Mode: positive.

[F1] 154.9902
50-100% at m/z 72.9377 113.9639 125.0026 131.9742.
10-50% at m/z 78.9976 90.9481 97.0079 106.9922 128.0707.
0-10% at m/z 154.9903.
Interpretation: Reads as iron adduct ion (FeC4H7N2O+). (p = 0.90). Elutes at 391 s.

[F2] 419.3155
50-100% at m/z 74.0971.
10-50% at m/z 57.0706 [C4H9+] 71.0860 [C5H11+] 85.1014 [C6H13+] 149.0232 [C8H5O3+].
0-10% at m/z 64.9781 81.0702 [C6H9+] 93.0705 [C7H9+] 95.0860 [C7H11+] 225.1672.
Interpretation: Likely formula C26H42O4 ([M+H]+, ion C26H43O4+). Likely class: Benzene and substituted derivatives. (p = 0.98). Elutes at 389 s.
Ranked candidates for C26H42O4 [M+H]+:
  Diisononyl phthalate, CC(C)CCCCCCOC(=O)c1ccccc1C(=O)OCCCCCCC(C)C (0.30)
  Bis(3,5,5-trimethylhexyl) phthalate, CC(CCOC(=O)c1ccccc1C(=O)OCCC(C)CC(C)(C)C)CC(C)(C)C (0.06)
  CC(C)CCCCCCCOC(=O)c1ccccc1C(=O)OCCCCCC(C)C (0.03)
  none of these (0.61)

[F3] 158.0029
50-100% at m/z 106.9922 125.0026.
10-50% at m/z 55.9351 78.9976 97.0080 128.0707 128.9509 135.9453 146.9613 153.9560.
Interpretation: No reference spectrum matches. No formula scored well. Elutes at 384 s.

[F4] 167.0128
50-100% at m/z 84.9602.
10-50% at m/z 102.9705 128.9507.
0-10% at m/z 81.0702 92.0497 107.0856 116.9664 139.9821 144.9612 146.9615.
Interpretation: Reads as inorganic or metal-containing ion. This scan alone may not settle the call. (p = 0.78). Elutes at 388 s.

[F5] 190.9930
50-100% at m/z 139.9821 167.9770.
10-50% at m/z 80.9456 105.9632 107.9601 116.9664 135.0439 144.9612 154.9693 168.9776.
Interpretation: Reads as inorganic or metal-containing ion. (p = 0.80). Elutes at 391 s.

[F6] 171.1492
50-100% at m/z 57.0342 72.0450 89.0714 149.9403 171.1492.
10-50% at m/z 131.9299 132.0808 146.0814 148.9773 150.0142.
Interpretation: Likely formula C9H18N2O ([M+H]+, ion C9H19N2O+). Elutes at 385 s.

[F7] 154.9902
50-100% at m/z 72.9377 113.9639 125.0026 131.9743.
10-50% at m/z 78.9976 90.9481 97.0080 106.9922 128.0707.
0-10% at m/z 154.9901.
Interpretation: Reads as iron adduct ion (FeC4H7N2O+). (p = 0.90). Elutes at 385 s.

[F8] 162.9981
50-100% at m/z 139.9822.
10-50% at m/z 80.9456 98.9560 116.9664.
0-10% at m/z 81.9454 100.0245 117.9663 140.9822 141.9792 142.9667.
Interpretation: Reads as inorganic or metal-containing ion. (p = 0.80). Elutes at 388 s.

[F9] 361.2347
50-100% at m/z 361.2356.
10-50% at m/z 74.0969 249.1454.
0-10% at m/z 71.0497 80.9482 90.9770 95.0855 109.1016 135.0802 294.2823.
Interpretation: Ion formula C20H34NaO4+; adduct and structure open. This scan alone may not settle the call. Elutes at 395 s.

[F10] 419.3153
50-100% at m/z 74.0970.
10-50% at m/z 57.0706 [C4H9+] 71.0862 [C5H11+] 85.1014 [C6H13+] 149.0234 [C8H5O3+].
0-10% at m/z 81.0702 [C6H9+] 95.0858 [C7H11+] 119.0864 [C9H11+] 123.0807 [C8H11O+] 307.1873.
Interpretation: Likely formula C26H42O4 ([M+H]+, ion C26H43O4+). Likely class: Benzene and substituted derivatives. (p = 0.98). Elutes at 395 s.
Ranked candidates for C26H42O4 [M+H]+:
  Diisononyl phthalate, CC(C)CCCCCCOC(=O)c1ccccc1C(=O)OCCCCCCC(C)C (0.30)
  Bis(3,5,5-trimethylhexyl) phthalate, CC(CCOC(=O)c1ccccc1C(=O)OCCC(C)CC(C)(C)C)CC(C)(C)C (0.06)
  CC(C)CCCCCCCOC(=O)c1ccccc1C(=O)OCCCCCC(C)C (0.03)
  none of these (0.61)

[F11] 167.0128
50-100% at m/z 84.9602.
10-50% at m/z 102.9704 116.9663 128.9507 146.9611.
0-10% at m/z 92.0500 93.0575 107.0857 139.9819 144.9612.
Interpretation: Reads as inorganic or metal-containing ion. This scan alone may not settle the call. (p = 0.78). Elutes at 383 s.

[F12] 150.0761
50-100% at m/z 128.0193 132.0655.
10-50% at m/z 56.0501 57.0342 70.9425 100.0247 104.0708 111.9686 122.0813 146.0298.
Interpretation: Likely formula C5H11NO4 ([M+H]+, ion C5H12NO4+). Some main peaks are unassigned, so the spectrum may be mixed. Elutes at 389 s.

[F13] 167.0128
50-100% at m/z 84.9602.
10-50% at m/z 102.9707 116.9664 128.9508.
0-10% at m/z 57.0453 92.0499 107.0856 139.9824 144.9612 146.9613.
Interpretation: Reads as inorganic or metal-containing ion. This scan alone may not settle the call. (p = 0.78). Elutes at 394 s.

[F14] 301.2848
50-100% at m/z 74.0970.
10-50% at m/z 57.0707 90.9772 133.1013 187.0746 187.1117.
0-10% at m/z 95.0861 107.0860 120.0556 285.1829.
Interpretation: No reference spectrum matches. Formula candidates: C17H37N2O2+ 0.28. Low-mass fragments fit 95.0861 C7H11+, 74.0970 C4H12N+. Elutes at 379 s.

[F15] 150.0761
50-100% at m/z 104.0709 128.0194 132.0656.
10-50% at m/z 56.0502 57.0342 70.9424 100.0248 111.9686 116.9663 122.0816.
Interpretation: Likely formula C5H11NO4 ([M+H]+, ion C5H12NO4+). Some main peaks are unassigned, so the spectrum may be mixed. Elutes at 378 s.

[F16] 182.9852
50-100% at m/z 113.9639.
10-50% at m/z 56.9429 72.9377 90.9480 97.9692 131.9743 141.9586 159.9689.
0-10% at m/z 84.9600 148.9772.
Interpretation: Reads as inorganic or metal-containing ion. (p = 0.80). Elutes at 389 s.

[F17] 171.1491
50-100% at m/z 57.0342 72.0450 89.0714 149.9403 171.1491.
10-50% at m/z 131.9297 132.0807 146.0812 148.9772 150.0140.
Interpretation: Likely formula C9H18N2O ([M+H]+, ion C9H19N2O+). Elutes at 391 s.

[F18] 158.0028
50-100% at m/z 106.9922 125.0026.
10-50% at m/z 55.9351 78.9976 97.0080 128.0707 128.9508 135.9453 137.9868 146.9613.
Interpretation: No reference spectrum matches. No formula scored well. Elutes at 395 s.

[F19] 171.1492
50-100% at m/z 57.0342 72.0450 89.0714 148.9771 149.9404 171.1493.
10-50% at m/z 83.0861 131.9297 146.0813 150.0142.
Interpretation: Likely formula C9H18N2O ([M+H]+, ion C9H19N2O+). Elutes at 397 s.

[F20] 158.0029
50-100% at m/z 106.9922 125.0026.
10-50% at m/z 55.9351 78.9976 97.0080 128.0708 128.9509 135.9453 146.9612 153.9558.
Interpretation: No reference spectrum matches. No formula scored well. Elutes at 390 s.

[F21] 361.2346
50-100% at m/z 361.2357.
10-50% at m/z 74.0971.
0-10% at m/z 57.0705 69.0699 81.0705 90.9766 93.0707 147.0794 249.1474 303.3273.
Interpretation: Best ion formula, uncertain: C20H34NaO4+. This scan alone may not settle the call. Elutes at 387 s.

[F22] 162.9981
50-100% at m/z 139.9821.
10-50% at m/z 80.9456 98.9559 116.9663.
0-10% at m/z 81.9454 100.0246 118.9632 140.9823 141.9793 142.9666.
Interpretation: Reads as inorganic or metal-containing ion. (p = 0.80). Elutes at 382 s.

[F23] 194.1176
50-100% at m/z 135.0440 [C8H7O2+] 194.1176 [C11H16NO2+ (precursor)].
10-50% at m/z 58.0658 [C3H8N+] 89.0602 95.0857 [C7H11+] 109.9588 138.0660 141.9704 170.9726 188.9247.
Interpretation: Likely formula C11H15NO2 ([M+H]+, ion C11H16NO2+). (p = 0.74). Elutes at 388 s.

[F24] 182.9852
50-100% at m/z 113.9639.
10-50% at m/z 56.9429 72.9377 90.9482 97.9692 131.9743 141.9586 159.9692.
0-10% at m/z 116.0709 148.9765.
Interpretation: Reads as inorganic or metal-containing ion. (p = 0.80). Elutes at 383 s.

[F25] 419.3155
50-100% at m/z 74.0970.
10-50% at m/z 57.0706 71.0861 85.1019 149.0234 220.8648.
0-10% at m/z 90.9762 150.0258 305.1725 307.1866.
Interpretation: Likely formula C26H42O4 ([M+H]+, ion C26H43O4+). Some main peaks are unassigned, so the spectrum may be mixed. Elutes at 383 s.

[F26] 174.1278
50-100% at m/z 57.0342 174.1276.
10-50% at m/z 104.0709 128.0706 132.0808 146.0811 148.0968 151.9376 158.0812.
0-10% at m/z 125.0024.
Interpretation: Best ion formula, uncertain: C12H16N+. Some main peaks are unassigned, so the spectrum may be mixed. Elutes at 385 s.

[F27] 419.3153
50-100% at m/z 74.0969.
10-50% at m/z 57.0706 [C4H9+] 71.0862 [C5H11+] 85.1018 [C6H13+] 149.0230 [C8H5O3+].
0-10% at m/z 69.0704 [C5H9+] 231.9085 307.1860 308.2078 336.7649.
Interpretation: Ion formula C26H43O4+; adduct and structure open. Likely class: Benzene and substituted derivatives. (p = 1.00). Elutes at 377 s.

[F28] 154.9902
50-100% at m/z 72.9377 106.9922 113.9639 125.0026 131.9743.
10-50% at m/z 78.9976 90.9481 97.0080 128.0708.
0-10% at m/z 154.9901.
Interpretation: Reads as iron adduct ion (FeC4H7N2O+). (p = 0.90). Elutes at 379 s.

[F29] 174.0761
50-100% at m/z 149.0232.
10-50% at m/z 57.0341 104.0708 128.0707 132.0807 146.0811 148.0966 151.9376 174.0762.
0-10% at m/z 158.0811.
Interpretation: Ion formula C7H12NO4+; adduct and structure open. Elutes at 394 s.

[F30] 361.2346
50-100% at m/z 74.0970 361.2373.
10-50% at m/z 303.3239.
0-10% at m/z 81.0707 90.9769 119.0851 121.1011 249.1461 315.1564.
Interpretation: Ion formula C20H34NaO4+; adduct and structure open. This scan alone may not settle the call. Elutes at 382 s.

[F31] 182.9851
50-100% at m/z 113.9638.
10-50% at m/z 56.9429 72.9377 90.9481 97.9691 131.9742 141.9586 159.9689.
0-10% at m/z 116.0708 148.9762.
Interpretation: Reads as inorganic or metal-containing ion. (p = 0.80). Elutes at 394 s.

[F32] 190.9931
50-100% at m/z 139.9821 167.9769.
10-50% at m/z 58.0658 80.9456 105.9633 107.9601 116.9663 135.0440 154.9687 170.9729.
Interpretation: Reads as inorganic or metal-containing ion. (p = 0.80). Elutes at 386 s.

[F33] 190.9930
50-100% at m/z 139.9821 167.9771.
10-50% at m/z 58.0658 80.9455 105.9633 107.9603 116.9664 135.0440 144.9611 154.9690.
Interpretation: Reads as inorganic or metal-containing ion. (p = 0.80). Elutes at 380 s.

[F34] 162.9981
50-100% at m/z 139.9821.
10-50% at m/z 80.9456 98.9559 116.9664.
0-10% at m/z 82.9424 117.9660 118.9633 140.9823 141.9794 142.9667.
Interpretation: Reads as inorganic or metal-containing ion. (p = 0.80). Elutes at 393 s.

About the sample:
Source given for the study: environmental samples
Mass spectrometer: Q Exactive HF
Preparation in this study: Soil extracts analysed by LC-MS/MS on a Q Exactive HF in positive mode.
Run details: material: forest soil; setting: forest; method: positive mode LC-MS/MS, Q Exactive HF
Title: Tuebingen Forest Soil Meta-Metabolome
Keywords: Soil, Meta-Metabolome
